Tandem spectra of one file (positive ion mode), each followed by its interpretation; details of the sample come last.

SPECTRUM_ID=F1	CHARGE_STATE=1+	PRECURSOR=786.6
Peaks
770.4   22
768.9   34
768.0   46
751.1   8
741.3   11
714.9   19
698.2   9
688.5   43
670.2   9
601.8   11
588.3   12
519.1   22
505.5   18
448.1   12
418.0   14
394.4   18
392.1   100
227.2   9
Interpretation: Tentative composition C44H85NO8P+. Elutes at 3113 s.

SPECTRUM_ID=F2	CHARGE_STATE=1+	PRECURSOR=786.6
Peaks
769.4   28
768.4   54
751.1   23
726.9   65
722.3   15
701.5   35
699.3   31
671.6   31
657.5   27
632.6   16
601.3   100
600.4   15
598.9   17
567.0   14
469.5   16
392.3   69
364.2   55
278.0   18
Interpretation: Tentative composition C44H85NO8P+. Elutes at 3186 s.

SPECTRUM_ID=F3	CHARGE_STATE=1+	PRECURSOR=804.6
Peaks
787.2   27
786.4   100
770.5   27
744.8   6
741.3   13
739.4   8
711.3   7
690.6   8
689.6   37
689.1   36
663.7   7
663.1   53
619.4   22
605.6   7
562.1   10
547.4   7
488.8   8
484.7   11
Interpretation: Tentative composition C45H91NO8P+. Elutes at 2977 s.

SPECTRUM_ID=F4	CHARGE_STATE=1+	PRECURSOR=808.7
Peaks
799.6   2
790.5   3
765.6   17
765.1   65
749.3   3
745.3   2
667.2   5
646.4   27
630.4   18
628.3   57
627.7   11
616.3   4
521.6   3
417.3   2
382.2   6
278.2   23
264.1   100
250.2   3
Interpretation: Tentative composition C49H94NO7+. A better scan would help confirm this. Elutes at 2725 s.

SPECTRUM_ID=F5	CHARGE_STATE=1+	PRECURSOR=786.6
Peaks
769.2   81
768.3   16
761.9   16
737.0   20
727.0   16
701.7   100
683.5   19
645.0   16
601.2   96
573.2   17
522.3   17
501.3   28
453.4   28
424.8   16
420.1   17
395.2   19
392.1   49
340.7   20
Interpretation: Tentative composition C44H85NO8P+. Elutes at 3162 s.

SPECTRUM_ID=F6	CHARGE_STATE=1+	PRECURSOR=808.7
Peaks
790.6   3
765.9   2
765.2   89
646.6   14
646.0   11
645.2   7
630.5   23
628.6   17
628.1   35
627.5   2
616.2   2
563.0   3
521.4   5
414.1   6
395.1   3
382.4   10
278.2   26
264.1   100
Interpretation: Tentative composition C49H94NO7+. A better scan would help confirm this. Elutes at 2721 s.

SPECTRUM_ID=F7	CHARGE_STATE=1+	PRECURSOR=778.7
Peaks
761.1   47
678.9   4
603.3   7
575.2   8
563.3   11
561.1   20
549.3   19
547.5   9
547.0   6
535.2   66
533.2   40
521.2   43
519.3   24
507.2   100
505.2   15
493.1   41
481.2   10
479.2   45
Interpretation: Tentative composition C48H92NO6+. Elutes at 3286 s.

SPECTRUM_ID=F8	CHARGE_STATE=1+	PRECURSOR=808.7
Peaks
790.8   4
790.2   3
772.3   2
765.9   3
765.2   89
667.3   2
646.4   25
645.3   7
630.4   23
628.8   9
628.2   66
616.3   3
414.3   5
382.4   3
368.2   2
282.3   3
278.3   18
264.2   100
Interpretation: Tentative composition C49H94NO7+. A better scan would help confirm this. Elutes at 2719 s.

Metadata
Organism or sample type: Homo sapiens
Preparation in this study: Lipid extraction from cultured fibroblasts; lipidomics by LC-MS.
Treatment: human cytomegalovirus infection
Material: fibroblast cells
Dataset: MetaboLights MTBLS652 - GNPS Infection-Induced Peroxisome Biogenesis Is a Metabolic Strategy for Herpesvirus Replication
MassIVE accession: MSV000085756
